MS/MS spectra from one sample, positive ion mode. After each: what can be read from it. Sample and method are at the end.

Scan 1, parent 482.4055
strong (>30%): 89.0599 133.0861 283.1753 [C12H27O7+]
medium (5-30%): 177.1125
weak (<5%): 134.0894 195.1229 239.1495
Assignment: C25H56NO7+; most likely C25H52O7 as [M+NH4]+. No structure assigned. Class: Organooxygen compounds. Confidence 0.89. Elutes at 443 s.
Candidates for C25H52O7 [M+NH4]+, with the chance of each: CCCCCCCCCCCCCOCCOCCOCCOCCOCCOCCO 0.27 | CCCCCCCCCCCC(C)OCCOCCOCCOCCOCCOCCO (in silico) 0.08 | something else 0.65

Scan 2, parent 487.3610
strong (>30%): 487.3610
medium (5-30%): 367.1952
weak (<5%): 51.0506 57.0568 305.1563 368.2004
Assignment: Ion formula C25H52NaO7+; adduct and structure open. Another ion of the same compound would help confirm this. Elutes at 441 s.

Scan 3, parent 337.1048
strong (>30%): 67.0547 [C5H7+] 69.0703 [C5H9+] 81.0702 [C6H9+] 95.0856 [C7H11+] 337.1047 [C18H18NaO5+ precursor]
medium (5-30%): 55.0548 [C4H7+] 57.0340 [C3H5O+] 79.0546 [C6H7+] 83.0859 [C6H11+] 93.0701 [C7H9+] 97.1011 [C7H13+] 105.0700 [C8H9+] 107.0859 [C8H11+] 109.1015 [C8H13+] 113.9001 119.0853 [C9H11+] 121.1009 [C9H13+] 123.1171 135.1168 [C10H15+]
weak (<5%): 72.9103 91.9277 116.9232
Assignment: C18H18NaO5+; most likely C18H18O5 as [M+Na]+. No structure assigned. Confidence 0.76. Elutes at 434 s.

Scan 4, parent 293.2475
strong (>30%): 67.0546 [C5H7+] 81.0701 [C6H9+] 95.0857 [C7H11+] 109.1013 [C8H13+] 123.1170 [C9H15+]
medium (5-30%): 69.0702 [C5H9+] 79.0545 [C6H7+] 83.0857 [C6H11+] 93.0701 [C7H9+] 107.0856 [C8H11+] 121.1015 [C9H13+] 131.0857 [C10H11+] 133.1014 [C10H13+] 135.1169 [C10H15+] 137.1328 [C10H17+] 149.1328 [C11H17+] 159.1174 [C12H15+] 161.1329 [C12H17+] 173.1326 187.1486 261.2218 [C18H29O+] 293.2501 [C19H33O2+ precursor]
Assignment: Tentatively the lipid FA 18:3 methyl ester (C19H32O2, [M+H]+). Confidence 0.59. Elutes at 434 s.

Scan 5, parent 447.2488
strong (>30%): 134.9818 [CH5NaO4P+] 155.0106 183.0420 313.2749 [C19H37O3+] 447.2483 [C20H41NaO7P+ precursor]
medium (5-30%): 57.0702 [C4H9+] 71.0858 [C5H11+] 95.0855 [C7H11+] 98.9843 184.0465 297.9705 352.8951
weak (<5%): 90.0242 139.0961
Assignment: Tentatively CCCCCCCCCCCCCCCC(=O)OCC(O)COP(=O)(O)OC or a related isomer (C20H41O7P, [M+Na]+). Class: Glycerophospholipids. Confidence 0.61. Elutes at 428 s.
Candidates for C20H41O7P [M+Na]+, with the chance of each: CCCCCCCCCCCCCCCC(=O)OCC(O)COP(=O)(O)OC 0.61 | CCCCCCCCCCCCCCC(=O)OCC(COP(=O)(O)OC)OC (in silico) 0.03 | something else 0.36

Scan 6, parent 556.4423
strong (>30%): 89.0599 [C4H9O2+] 133.0860 [C6H13O3+]
medium (5-30%): 177.1125 [C8H17O4+] 371.2289 [C16H35O9+]
weak (<5%): 87.0440 221.1385 400.8625 445.9977 479.7452
Assignment: [M+NH4]+ of C28H58O9; probably Octaethylene glycol monododecyl ether, CCCCCCCCCCCCOCCOCCOCCOCCOCCOCCOCCOCCO or a near isomer. Class: Organooxygen compounds. Confidence 0.74. Elutes at 417 s.
Candidates for C28H58O9 [M+NH4]+, with the chance of each: Octaethylene glycol monododecyl ether, CCCCCCCCCCCCOCCOCCOCCOCCOCCOCCOCCOCCO 0.74 | something else 0.26

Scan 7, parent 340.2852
strong (>30%): 60.0449 [C2H6NO+] 298.2742 [C18H36NO2+] 340.2858 [C20H38NO3+ precursor]
medium (5-30%): 57.0704 [C4H9+] 58.8978 67.0548 [C5H7+] 69.0702 [C5H9+] 71.0861 [C5H11+] 81.0703 [C6H9+] 83.0858 [C6H11+] 95.0860 [C7H11+] 97.1014 [C7H13+] 109.1012 [C8H13+] 112.9240 125.1404 129.9937 133.1013 [C10H13+] 142.1596 [C9H20N+] 263.2361 280.2653 302.8710
Assignment: C20H38NO3+; most likely C20H37NO3 as [M+H]+. No structure assigned. Class: Fatty Acyls. Confidence 0.76. Elutes at 432 s.

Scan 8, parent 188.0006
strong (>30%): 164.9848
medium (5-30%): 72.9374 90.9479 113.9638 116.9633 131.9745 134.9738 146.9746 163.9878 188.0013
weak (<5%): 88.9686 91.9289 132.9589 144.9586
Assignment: Reads as inorganic or metal-containing ion. Confidence 0.80. Elutes at 441 s.

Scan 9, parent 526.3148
strong (>30%): 88.0394 [C3H6NO2+] 106.0502 [C3H8NO3+] 155.0109 [C3H8O5P+] 341.3057 [C21H41O3+]
medium (5-30%): 57.0703 [C4H9+] 60.0449 [C2H6NO+] 71.0858 [C5H11+] 81.0702 [C6H9+] 97.1017 [C7H13+] 98.9840 [H4O4P+] 104.1069 [C5H14NO+] 105.1104 173.0205 [C3H10O6P+] 184.0737 [C5H15NO4P+]
weak (<5%): 85.1013 109.1012 [C8H13+] 110.8594 130.1403 168.0548 184.8839 233.9356
Assignment: Tentatively the lipid LPS 18:0 (C24H48NO9P, [M+H]+). Confidence 0.90. Elutes at 431 s.

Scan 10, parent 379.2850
strong (>30%): 119.0855 [C9H11+] 121.1014 [C9H13+] 133.1016 [C10H13+] 203.1797 [C15H23+] 245.2260 [C18H29+] 269.2269 [C20H29+] 287.2370 [C20H31O+] 379.2848 [C23H39O4+ precursor]
medium (5-30%): 67.0548 [C5H7+] 81.0702 [C6H9+] 91.0544 [C7H7+] 93.0700 [C7H9+] 95.0858 [C7H11+] 105.0701 [C8H9+] 107.0856 [C8H11+] 131.0858 [C10H11+] 147.1171 [C11H15+] 171.1172 [C13H15+] 175.1489 [C13H19+] 185.1333 [C14H17+] 189.1641 [C14H21+] 259.2427 [C19H31+]
Assignment: C23H39O4+; most likely C23H38O4 as [M+H]+. No structure assigned. Class: Glycerolipids. Confidence 0.99. Elutes at 437 s.

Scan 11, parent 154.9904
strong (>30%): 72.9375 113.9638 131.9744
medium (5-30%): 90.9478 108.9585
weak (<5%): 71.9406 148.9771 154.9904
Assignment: Reads as inorganic or metal-containing ion. Confidence 0.80. Elutes at 429 s.

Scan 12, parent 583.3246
strong (>30%): 155.0106 [C3H8O5P+] 341.3058 [C21H41O3+]
medium (5-30%): 57.0704 [C4H9+] 71.0859 [C5H11+] 81.0702 [C6H9+] 85.1015 [C6H13+] 95.0856 [C7H11+] 97.1013 [C7H13+] 98.9843 [H4O4P+] 109.1016 [C8H13+]
weak (<5%): 67.0547 69.0701 81.0337 83.0857 89.0597 109.0284 111.1171 123.1163 267.2693 317.0637 [C9H18O10P+] 342.3091 447.3448
Assignment: Probably LPI 18:0, C27H53O12P, as [M+H-H2O]+. Confidence 0.81. Elutes at 417 s.

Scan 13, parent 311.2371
strong (>30%): 293.2262 [C22H29+] 311.2361 [C22H31O+ precursor]
medium (5-30%): 69.0704 [C5H9+] 95.0856 [C7H11+] 157.1021 [C12H13+] 159.0806 [C11H11O+] 176.9858 191.0016 195.1178 [C15H15+] 213.1644 [C16H21+] 223.1486 [C17H19+] 227.1808
weak (<5%): 81.0703 [C6H9+] 83.0861 [C6H11+] 121.1014 [C9H13+] 129.0702 [C10H9+] 145.1014 [C11H13+] 171.1174 [C13H15+] 205.0182 209.1334 [C16H17+] 211.1497 267.2131
Assignment: Tentatively the lipid FA 22:6 (C22H32O2, [M+H-H2O]+). Confidence 0.57. Elutes at 435 s.

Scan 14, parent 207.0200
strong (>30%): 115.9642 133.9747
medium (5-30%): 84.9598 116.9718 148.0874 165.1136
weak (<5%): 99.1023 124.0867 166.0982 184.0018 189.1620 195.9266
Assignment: Reads as inorganic or metal-containing ion. A better scan would help confirm this. Confidence 0.78. Elutes at 422 s.

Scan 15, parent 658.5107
strong (>30%): 89.0599 [C4H9O2+] 133.0860 [C6H13O3+]
medium (5-30%): 87.0443 [C4H7O2+] 177.1126 [C8H17O4+]
weak (<5%): 91.9279 107.0703 131.0710 134.0898 186.2363 459.2814
Assignment: C33H72NO11+; most likely C33H68O11 as [M+NH4]+. No structure assigned. Class: Organooxygen compounds. Confidence 0.78. Elutes at 437 s.
Candidates for C33H68O11 [M+NH4]+, with the chance of each: C13-Alcohol-10-ethoxylate, CCCCCCCCCCCCCOCCOCCOCCOCCOCCOCCOCCOCCOCCOCCO 0.23 | CCCCCCCCCCCC(C)OCCOCCOCCOCCOCCOCCOCCOCCOCCOCCO 0.20 | CC(C)CCCCCCCCCCOCCOCCOCCOCCOCCOCCOCCOCCOCCOCCO 0.05 | something else 0.52

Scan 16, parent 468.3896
strong (>30%): 89.0599 133.0861 283.1752 [C12H27O7+]
medium (5-30%): 155.0101 177.1122 183.0415 287.2378
weak (<5%): 57.0703 98.9844 107.0706 269.2266 320.1396
Assignment: C24H54NO7+; most likely C24H50O7 as [M+NH4]+. No structure assigned. Class: Organooxygen compounds. Confidence 0.87. Elutes at 419 s.
Candidates for C24H50O7 [M+NH4]+, with the chance of each: Hexaethylene glycol monododecyl ether, CCCCCCCCCCCCOCCOCCOCCOCCOCCOCCO 0.15 | CCCCCCCCCCC(C)OCCOCCOCCOCCOCCOCCO (in silico) 0.05 | CCCCCCCC(CCCC)OCCOCCOCCOCCOCCOCCO 0.04 | something else 0.76

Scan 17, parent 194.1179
strong (>30%): 135.0442 [C8H7O2+] 194.1177 [C11H16NO2+ precursor]
medium (5-30%): 58.0656 [C3H8N+] 107.0493 [C7H7O+]
weak (<5%): 136.0479 148.8972 148.9774 188.9250
Assignment: Tentatively (4-carboxyphenyl)methyl-trimethylazanium, C[N+](C)(C)Cc1ccc(C(=O)O)cc1 (C11H16NO2, [M]+). Confidence 0.57. Elutes at 431 s.
Candidates for C11H16NO2 [M]+, with the chance of each: (4-carboxyphenyl)methyl-trimethylazanium, C[N+](C)(C)Cc1ccc(C(=O)O)cc1 0.57 | (3-carboxyphenyl)methyl-trimethylazanium, C[N+](C)(C)Cc1cccc(C(=O)O)c1 0.06 | something else 0.37

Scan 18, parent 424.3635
strong (>30%): 89.0598 133.0860 239.1488 [C10H23O6+]
medium (5-30%): 177.1128
weak (<5%): 66.9955 100.9939 215.0459
Assignment: [M+NH4]+ of C22H46O6; probably Laureth-5, CCCCCCCCCCCCOCCOCCOCCOCCOCCO or a near isomer. Class: Organooxygen compounds. Confidence 0.77. Elutes at 420 s.
Candidates for C22H46O6 [M+NH4]+, with the chance of each: Laureth-5, CCCCCCCCCCCCOCCOCCOCCOCCOCCO 0.48 | CCCCCCCCCCC(C)OCCOCCOCCOCCOCCO 0.17 | CCCCCCCCCC(CC)OCCOCCOCCOCCOCCO 0.09 | CCCCCCCC(CCCC)OCCOCCOCCOCCOCCO 0.04 | something else 0.22

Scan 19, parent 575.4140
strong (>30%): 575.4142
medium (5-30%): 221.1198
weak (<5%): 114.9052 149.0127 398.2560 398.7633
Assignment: Ion formula C29H60NaO9+; adduct and structure open. Another ion of the same compound would help confirm this. Elutes at 441 s.

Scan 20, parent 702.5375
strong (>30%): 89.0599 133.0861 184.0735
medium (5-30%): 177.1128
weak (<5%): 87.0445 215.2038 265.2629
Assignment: Low-mass fragments fit 133.0861 C6H13O3+, 89.0599 C4H9O2+. No formula scored well. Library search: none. Elutes at 436 s.

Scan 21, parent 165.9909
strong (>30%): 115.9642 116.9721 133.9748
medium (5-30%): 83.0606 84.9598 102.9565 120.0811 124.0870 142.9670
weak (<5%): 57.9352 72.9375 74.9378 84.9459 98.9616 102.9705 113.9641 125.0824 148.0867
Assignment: Reads as inorganic or metal-containing ion. Confidence 0.80. Elutes at 415 s.

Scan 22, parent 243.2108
strong (>30%): 243.2111 [C18H27+ precursor]
medium (5-30%): 57.0704 [C4H9+] 57.9084 67.0546 [C5H7+] 71.0856 [C5H11+] 91.9289 95.0854 [C7H11+] 109.1013 [C8H13+] 116.9718 121.1012 [C9H13+] 131.0856 [C10H11+] 145.1015 [C11H13+] 159.1173 [C12H15+] 161.1335 [C12H17+] 173.1327 [C13H17+] 187.1481 [C14H19+] 209.2051 210.8839 210.9215 223.8405 233.9000 238.8791
Assignment: Best ion formula, uncertain: C18H27+. May be an in-source fragment. Confidence 0.71. Elutes at 437 s.

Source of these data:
Source: Mus musculus
Mass spectrometer: Q Exactive
Sample: extract: methanol-water (1:1); method: reverse phase C18, positive ESI, Q Exactive; material: ileum
Dataset: ABX 3D Mouse Plates 1-16
